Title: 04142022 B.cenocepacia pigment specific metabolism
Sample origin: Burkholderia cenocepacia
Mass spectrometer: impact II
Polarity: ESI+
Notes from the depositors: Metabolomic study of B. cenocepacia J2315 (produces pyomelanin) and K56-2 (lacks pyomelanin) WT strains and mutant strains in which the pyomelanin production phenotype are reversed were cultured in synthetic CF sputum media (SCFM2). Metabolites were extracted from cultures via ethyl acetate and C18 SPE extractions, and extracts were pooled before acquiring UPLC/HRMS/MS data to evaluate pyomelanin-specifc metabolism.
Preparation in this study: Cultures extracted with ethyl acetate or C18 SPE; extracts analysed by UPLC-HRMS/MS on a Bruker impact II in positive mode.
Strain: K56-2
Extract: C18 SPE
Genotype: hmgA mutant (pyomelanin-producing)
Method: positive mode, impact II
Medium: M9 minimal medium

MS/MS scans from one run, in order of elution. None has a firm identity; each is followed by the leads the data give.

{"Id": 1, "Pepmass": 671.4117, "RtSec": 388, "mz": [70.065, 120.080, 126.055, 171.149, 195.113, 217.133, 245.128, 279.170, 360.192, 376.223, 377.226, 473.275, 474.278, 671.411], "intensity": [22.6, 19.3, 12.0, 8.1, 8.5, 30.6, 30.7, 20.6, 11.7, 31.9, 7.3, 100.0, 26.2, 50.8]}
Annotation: [M+H]+ of C35H54N6O7; a weak lead is CC(C)CC(NC(=O)C(Cc1ccccc1)NC(=O)C1CCCN1C(=O)C1CCCN1C(=O)C(NC(=O)C(N)C(C)C)C(C)C)C(=O)O or something close to it. Likely class: Polypeptides. (p = 0.58).
Chance of each structure for C35H54N6O7 [M+H]+: 58% CC(C)CC(NC(=O)C(Cc1ccccc1)NC(=O)C1CCCN1C(=O)C1CCCN1C(=O)C(NC(=O)C(N)C(C)C)C(C)C)C(=O)O; 5% CCC(C)C(NC(=O)C(Cc1ccccc1)NC(=O)C1CCCN1C(=O)C1CCCN1C(=O)C(NC(=O)C(N)C(C)C)C(C)C)C(=O)O (in silico); 37% not listed

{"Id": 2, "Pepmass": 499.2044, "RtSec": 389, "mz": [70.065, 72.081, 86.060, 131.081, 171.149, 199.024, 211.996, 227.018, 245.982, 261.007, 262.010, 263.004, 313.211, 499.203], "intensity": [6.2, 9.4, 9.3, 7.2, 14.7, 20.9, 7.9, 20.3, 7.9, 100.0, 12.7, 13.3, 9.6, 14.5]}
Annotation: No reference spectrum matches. Formula: undetermined. Fragments with one fitting formula: 171.149 C9H19N2O+, 86.060 C4H8NO+, 72.081 C4H10N+.

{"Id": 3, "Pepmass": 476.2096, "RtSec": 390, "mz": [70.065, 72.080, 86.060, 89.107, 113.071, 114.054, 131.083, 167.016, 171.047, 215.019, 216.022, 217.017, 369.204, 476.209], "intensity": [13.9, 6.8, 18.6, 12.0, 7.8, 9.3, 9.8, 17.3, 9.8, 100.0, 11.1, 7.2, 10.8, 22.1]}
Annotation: Best ion formula, uncertain: C20H31N5NaO7+. The call may need more than this one scan. (p = 0.61)

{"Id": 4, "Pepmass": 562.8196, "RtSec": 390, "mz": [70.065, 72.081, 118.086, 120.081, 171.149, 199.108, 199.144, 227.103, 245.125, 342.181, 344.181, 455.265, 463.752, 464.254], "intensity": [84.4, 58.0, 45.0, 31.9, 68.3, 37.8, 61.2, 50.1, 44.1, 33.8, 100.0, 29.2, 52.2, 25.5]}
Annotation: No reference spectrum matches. Formula: undetermined. Fragments with one fitting formula: 171.149 C9H19N2O+, 72.081 C4H10N+, 70.065 C4H8N+. Possible markers: 70.065 (proline immonium).

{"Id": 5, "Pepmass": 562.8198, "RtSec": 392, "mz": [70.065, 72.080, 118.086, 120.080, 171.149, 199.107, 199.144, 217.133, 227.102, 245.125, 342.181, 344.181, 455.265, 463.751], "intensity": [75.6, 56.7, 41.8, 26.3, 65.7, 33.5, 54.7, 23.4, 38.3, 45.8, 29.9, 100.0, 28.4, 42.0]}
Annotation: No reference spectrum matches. Formula: undetermined. Fragments with one fitting formula: 118.086 C5H12NO2+, 72.080 C4H10N+, 70.065 C4H8N+. Possible markers: 70.065 (proline immonium).

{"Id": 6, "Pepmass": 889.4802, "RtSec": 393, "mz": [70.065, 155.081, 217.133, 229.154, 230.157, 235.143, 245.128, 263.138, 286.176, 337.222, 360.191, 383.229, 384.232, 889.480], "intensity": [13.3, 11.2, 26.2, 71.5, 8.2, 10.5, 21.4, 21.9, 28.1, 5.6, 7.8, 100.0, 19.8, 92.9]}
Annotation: [M+H]+ of C46H64N8O10; a weak lead is CCC(C)C(NC(=O)C1CCCN1C(=O)CNC(=O)C1CCCN1C(=O)C(Cc1ccccc1)NC(=O)C1CCCN1C(=O)C(Cc1ccc(O)cc1)NC(=O)C(N)C(C)C)C(=O)O or something close to it. Likely class: Carboxylic acids and derivatives. (p = 0.51).
Chance of each structure for C46H64N8O10 [M+H]+: 38% CCC(C)C(NC(=O)C1CCCN1C(=O)CNC(=O)C1CCCN1C(=O)C(Cc1ccccc1)NC(=O)C1CCCN1C(=O)C(Cc1ccc(O)cc1)NC(=O)C(N)C(C)C)C(=O)O; 62% not listed

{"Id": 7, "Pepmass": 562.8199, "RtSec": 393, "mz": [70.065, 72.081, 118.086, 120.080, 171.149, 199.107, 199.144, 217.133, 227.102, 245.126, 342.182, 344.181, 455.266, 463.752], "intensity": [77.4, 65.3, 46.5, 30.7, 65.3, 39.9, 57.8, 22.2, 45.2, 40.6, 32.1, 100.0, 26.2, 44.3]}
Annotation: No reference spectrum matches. Formula: undetermined. Fragments with one fitting formula: 118.086 C5H12NO2+, 72.081 C4H10N+, 70.065 C4H8N+. Possible markers: 70.065 (proline immonium).

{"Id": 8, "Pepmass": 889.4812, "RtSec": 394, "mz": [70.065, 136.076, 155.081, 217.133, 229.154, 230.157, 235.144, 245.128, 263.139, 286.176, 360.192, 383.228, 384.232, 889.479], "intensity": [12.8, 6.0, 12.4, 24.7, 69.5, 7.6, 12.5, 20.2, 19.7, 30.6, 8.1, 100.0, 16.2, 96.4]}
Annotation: [M+H]+ of C46H64N8O10; a weak lead is CCC(C)C(NC(=O)C1CCCN1C(=O)CNC(=O)C1CCCN1C(=O)C(Cc1ccccc1)NC(=O)C1CCCN1C(=O)C(Cc1ccc(O)cc1)NC(=O)C(N)C(C)C)C(=O)O or something close to it. Likely class: Carboxylic acids and derivatives. (p = 0.51).
Chance of each structure for C46H64N8O10 [M+H]+: 38% CCC(C)C(NC(=O)C1CCCN1C(=O)CNC(=O)C1CCCN1C(=O)C(Cc1ccccc1)NC(=O)C1CCCN1C(=O)C(Cc1ccc(O)cc1)NC(=O)C(N)C(C)C)C(=O)O; 62% not listed
